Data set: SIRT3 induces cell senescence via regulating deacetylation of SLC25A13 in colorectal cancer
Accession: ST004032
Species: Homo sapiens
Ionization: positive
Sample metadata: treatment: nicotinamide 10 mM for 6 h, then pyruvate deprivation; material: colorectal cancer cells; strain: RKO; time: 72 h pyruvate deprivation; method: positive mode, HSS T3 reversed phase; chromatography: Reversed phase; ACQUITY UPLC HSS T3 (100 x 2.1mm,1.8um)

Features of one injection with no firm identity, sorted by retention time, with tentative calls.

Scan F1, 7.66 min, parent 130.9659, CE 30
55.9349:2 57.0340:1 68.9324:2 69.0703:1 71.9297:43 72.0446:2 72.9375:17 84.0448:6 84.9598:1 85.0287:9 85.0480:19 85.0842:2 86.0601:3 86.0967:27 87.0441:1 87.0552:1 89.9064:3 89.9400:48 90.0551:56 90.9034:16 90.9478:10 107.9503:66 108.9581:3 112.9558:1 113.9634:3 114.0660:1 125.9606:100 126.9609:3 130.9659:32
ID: Likely inorganic or metal-containing ion.

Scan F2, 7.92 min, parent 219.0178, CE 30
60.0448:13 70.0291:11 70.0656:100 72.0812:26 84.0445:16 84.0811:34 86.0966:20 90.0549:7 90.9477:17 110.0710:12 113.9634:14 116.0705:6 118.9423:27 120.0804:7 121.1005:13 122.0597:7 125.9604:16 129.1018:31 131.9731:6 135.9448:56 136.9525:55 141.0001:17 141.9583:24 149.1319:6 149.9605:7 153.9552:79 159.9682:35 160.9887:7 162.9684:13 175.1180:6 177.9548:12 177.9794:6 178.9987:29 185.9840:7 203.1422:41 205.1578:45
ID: Likely inorganic or metal-containing ion.

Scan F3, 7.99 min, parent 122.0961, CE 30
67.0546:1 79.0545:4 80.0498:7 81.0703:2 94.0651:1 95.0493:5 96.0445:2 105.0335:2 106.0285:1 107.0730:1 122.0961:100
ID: Precursor loses C3H6 to 80.0498. Ion C8H12N+, likely [M+H]+ of C8H11N; structure open.

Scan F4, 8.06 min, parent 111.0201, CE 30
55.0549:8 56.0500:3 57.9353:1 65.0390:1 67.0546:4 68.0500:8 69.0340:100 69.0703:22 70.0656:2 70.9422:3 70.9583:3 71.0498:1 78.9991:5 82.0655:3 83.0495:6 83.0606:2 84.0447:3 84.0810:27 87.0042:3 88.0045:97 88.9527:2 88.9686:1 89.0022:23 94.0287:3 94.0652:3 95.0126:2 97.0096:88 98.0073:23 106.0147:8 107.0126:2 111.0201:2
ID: No formula scored well. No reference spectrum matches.

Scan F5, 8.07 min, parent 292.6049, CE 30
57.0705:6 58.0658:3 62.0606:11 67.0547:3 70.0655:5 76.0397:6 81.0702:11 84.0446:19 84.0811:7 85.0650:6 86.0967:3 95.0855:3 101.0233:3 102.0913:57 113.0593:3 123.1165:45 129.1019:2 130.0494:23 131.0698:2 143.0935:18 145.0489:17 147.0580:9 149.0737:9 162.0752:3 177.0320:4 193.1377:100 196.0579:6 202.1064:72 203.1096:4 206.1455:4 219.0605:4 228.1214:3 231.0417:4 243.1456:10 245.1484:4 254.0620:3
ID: By mass alone: 85.0650 C5H9O+, 84.0811 C5H10N+, 84.0446 C4H6NO+, 81.0702 C6H9+, 76.0397 C2H6NO2+. Possible markers: 84.0446 (glutamate or glutamine fragment). No formula scored well. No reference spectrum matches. The spectrum may be mixed.

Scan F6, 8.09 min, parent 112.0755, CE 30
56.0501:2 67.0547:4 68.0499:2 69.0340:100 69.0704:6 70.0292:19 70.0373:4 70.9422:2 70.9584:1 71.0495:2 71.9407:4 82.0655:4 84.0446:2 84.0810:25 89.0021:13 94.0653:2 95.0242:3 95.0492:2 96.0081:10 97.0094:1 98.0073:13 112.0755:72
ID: Precursor loses CO to 84.0810, C3H6 to 70.0292. Ion C6H10NO+, likely [M+H]+ of C6H9NO; structure open.
Candidates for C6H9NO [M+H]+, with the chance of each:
43% N-Vinyl-2-pyrrolidone, C=CN1CCCC1=O
4% 1-(aziridin-1-yl)-2-methylprop-2-en-1-one, C=C(C)C(=O)N1CC1
4% 1-(aziridin-1-yl)but-2-en-1-one, CC=CC(=O)N1CC1
3% aziridin-1-yl(cyclopropyl)methanone, O=C(C1CC1)N1CC1
3% N-ethylidene-2-methylprop-2-enamide, C=C(C)C(=O)N=CC
43% none of these

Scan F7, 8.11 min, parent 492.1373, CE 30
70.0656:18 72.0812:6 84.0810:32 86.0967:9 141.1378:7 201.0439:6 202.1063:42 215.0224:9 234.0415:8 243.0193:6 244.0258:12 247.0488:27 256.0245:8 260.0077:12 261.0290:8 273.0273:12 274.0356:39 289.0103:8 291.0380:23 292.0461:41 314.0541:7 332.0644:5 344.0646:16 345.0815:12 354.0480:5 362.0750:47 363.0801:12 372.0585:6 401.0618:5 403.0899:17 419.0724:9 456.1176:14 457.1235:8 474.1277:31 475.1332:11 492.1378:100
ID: Precursor loses H2O to 474.1277, 2 H2O to 456.1176. By mass alone: 86.0967 C5H12N+, 84.0810 C5H10N+, 72.0812 C4H10N+, 70.0656 C4H8N+. Possible markers: 86.0967 (leucine or isoleucine immonium), 84.0810 (lysine or pipecolate immonium), 70.0656 (proline immonium). Tentative formulas, best first: C21H28NNaO9P+ (96% of fragment height); C16H32NO12P2+ (96% of fragment height). The first would be C21H28NO9P as [M+Na]+. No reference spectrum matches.

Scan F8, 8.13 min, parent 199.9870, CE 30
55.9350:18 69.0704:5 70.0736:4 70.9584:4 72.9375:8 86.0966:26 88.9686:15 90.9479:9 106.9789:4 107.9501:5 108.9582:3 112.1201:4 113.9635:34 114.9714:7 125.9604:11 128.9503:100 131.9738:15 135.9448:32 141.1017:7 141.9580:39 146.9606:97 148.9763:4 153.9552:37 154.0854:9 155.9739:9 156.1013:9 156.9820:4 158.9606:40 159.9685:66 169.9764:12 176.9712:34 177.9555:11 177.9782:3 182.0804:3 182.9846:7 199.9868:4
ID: Likely inorganic or metal-containing ion.
